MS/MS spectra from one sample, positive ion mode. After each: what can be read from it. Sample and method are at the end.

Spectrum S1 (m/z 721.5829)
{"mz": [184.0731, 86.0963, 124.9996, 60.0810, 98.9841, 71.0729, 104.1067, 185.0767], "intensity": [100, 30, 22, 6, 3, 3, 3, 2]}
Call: Ranked ion formulas (unconfirmed): C39H82N2O7P+ (score 0.57, explains 100%). If C39H82N2O7P+: fragments: 184.0731 C5H15NO4P+, 124.9996 C2H6O4P+, 86.0963 C5H12N+, 60.0810 C3H10N+. It comes off at 222 s.

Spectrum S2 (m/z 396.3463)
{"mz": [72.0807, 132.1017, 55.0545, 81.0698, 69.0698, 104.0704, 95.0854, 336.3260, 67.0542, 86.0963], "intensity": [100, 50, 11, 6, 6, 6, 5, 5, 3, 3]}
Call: Likely the lipid FA 18:1 amide of leucine (C24H45NO3, [M+H]+). (p = 0.73). It comes off at 209 s.
Peak assignments: 336.3260 C22H42NO+ (loss of C2H4O2); 132.1017 C6H14NO2+; 104.0704 C4H10NO2+; 95.0854 C7H11+; 81.0698 C6H9+; 72.0807 C4H10N+; 69.0698 C5H9+; 55.0545 C4H7+

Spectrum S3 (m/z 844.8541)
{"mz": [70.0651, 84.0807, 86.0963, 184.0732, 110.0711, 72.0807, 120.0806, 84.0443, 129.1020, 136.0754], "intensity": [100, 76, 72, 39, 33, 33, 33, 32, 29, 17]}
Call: Fragments with one fitting formula: 136.0754 C8H10NO+, 129.1020 C6H13N2O+, 120.0806 C8H10N+, 110.0711 C5H8N3+, 86.0963 C5H12N+, 84.0807 C5H10N+, 84.0443 C4H6NO+, 72.0807 C4H10N+, 70.0651 C4H8N+. It comes off at 349 s.

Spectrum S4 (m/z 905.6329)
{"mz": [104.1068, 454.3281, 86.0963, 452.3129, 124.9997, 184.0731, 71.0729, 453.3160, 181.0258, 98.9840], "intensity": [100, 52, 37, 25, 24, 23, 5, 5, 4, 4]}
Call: Fragments with one fitting formula: 104.1068 C5H14NO+, 86.0963 C5H12N+. It comes off at 175 s.

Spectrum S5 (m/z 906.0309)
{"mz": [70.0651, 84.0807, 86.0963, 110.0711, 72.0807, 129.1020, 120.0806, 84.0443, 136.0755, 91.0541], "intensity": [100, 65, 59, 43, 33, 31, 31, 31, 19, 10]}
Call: Fragments with one fitting formula: 136.0755 C8H10NO+, 129.1020 C6H13N2O+, 120.0806 C8H10N+, 110.0711 C5H8N3+, 91.0541 C7H7+, 86.0963 C5H12N+, 84.0807 C5H10N+, 84.0443 C4H6NO+, 72.0807 C4H10N+, 70.0651 C4H8N+. It comes off at 155 s.

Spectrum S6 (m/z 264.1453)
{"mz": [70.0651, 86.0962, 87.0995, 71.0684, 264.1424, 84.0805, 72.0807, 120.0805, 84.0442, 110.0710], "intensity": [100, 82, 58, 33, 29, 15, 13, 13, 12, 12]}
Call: [M+H]+ of C11H22N2O3S; a weak lead is Met-Leu, CSCCC(N)C(=O)NC(CC(C)C)C(=O)O or something close to it. Likely class: Carboxylic acids and derivatives. The selected precursor is its M+1 isotope peak. (p = 0.69). It comes off at 93 s.

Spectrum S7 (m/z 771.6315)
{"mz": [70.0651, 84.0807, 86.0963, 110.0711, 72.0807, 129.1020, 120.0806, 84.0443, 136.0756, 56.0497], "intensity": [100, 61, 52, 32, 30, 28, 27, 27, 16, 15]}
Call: Fragments with one fitting formula: 136.0756 C8H10NO+, 129.1020 C6H13N2O+, 120.0806 C8H10N+, 110.0711 C5H8N3+, 86.0963 C5H12N+, 84.0807 C5H10N+, 84.0443 C4H6NO+, 72.0807 C4H10N+, 70.0651 C4H8N+, 56.0497 C3H6N+. It comes off at 154 s.

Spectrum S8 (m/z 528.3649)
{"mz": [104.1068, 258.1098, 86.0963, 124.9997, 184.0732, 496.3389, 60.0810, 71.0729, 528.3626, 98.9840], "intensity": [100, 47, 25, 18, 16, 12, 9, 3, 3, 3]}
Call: Neutral losses: CH4O to 496.3389. Fragments with one fitting formula: 104.1068 C5H14NO+, 86.0963 C5H12N+, 60.0810 C3H10N+. Ranked ion formulas (unconfirmed): C25H55NO8P+ (score 0.45, explains 97%). It comes off at 175 s.

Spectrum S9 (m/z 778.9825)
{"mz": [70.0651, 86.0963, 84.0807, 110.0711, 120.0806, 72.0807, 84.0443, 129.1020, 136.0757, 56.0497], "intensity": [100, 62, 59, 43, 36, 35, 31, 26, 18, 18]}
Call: Fragments with one fitting formula: 136.0757 C8H10NO+, 129.1020 C6H13N2O+, 120.0806 C8H10N+, 110.0711 C5H8N3+, 86.0963 C5H12N+, 84.0807 C5H10N+, 84.0443 C4H6NO+, 72.0807 C4H10N+, 70.0651 C4H8N+, 56.0497 C3H6N+. It comes off at 154 s.

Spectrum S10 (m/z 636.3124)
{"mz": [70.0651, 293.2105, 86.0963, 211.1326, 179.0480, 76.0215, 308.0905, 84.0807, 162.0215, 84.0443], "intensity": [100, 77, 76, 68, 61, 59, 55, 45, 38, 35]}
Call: Fragments with one fitting formula: 86.0963 C5H12N+, 84.0807 C5H10N+, 84.0443 C4H6NO+, 70.0651 C4H8N+. It comes off at 154 s.

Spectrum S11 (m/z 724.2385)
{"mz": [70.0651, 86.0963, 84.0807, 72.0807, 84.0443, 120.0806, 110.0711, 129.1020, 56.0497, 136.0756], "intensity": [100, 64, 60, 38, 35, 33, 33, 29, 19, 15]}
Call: Fragments with one fitting formula: 136.0756 C8H10NO+, 129.1020 C6H13N2O+, 120.0806 C8H10N+, 110.0711 C5H8N3+, 86.0963 C5H12N+, 84.0807 C5H10N+, 84.0443 C4H6NO+, 72.0807 C4H10N+, 70.0651 C4H8N+, 56.0497 C3H6N+. Ranked ion formulas (unconfirmed): C28H42N3O19+ (score 0.21, explains 100%). It comes off at 155 s.

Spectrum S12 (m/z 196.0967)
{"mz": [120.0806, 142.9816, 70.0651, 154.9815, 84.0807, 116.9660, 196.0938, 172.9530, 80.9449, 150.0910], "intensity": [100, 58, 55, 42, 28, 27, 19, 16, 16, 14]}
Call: Tentatively Tyrosine methyl ester, COC(=O)C(N)Cc1ccc(O)cc1 (C10H13NO3, [M+H]+). (p = 0.54). It comes off at 101 s.
Chance of each structure for C10H13NO3 [M+H]+: Tyrosine methyl ester, COC(=O)C(N)Cc1ccc(O)cc1: 54%; other: 46%
Peak assignments: 150.0910 C9H12NO+ (loss of CH2O2); 120.0806 C8H10N+ (loss of C2H4O3); 84.0807 C5H10N+; 70.0651 C4H8N+

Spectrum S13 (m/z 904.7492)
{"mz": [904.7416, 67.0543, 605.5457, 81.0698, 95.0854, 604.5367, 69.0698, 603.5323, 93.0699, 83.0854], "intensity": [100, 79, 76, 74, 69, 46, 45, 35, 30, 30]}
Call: Fragments with one fitting formula: 95.0854 C7H11+, 93.0699 C7H9+, 83.0854 C6H11+, 81.0698 C6H9+, 69.0698 C5H9+, 67.0543 C5H7+. It comes off at 317 s.

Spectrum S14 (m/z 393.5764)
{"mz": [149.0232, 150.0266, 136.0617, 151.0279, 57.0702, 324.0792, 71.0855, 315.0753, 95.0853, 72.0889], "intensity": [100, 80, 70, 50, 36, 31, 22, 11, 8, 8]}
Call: Fragments with one fitting formula: 136.0617 C5H6N5+, 95.0853 C7H11+, 71.0855 C5H11+, 57.0702 C4H9+. It comes off at 378 s.

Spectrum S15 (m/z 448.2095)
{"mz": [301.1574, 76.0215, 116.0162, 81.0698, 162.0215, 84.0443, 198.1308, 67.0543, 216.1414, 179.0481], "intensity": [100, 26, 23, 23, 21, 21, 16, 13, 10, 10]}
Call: C19H34N3O7S+; most likely C19H33N3O7S as [M+H]+. No structure assigned. This scan alone may not settle the call. (p = 0.76). It comes off at 153 s.
Chance of each structure for C19H33N3O7S [M+H]+: CCCCCCC(CC=O)SCC(NC(=O)CCC(N)C(=O)O)C(=O)NCC(=O)O: 31%; CCCCCCCC(C=O)SCC(NC(=O)CCC(N)C(=O)O)C(=O)NCC(=O)O (in silico): 3%; other: 66%
Peak assignments: 301.1574 C14H25N2O3S+; 216.1414 C11H22NOS+; 198.1308 C11H20NS+; 162.0215 C5H8NO3S+; 116.0162 C4H6NOS+; 84.0443 C4H6NO+; 81.0698 C6H9+; 76.0215 C2H6NS+; 67.0543 C5H7+

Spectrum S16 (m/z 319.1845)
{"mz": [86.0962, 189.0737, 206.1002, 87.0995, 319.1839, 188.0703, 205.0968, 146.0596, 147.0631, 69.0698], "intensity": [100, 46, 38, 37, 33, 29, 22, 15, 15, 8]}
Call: Fragments with one fitting formula: 86.0962 C5H12N+, 69.0698 C5H9+. It comes off at 146 s.

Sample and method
Organism: Mus musculus
Instrument: Q Exactive
Study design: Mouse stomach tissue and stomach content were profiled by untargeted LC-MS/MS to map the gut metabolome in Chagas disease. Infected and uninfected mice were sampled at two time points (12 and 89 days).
Run details: method: C8 reverse phase, positive ESI, Q Exactive Plus, ddMS2; health: Chagas disease (infected); stomach position: left; material: stomach tissue; time: 89 days
Study: Mice GIMap Stomach Positive
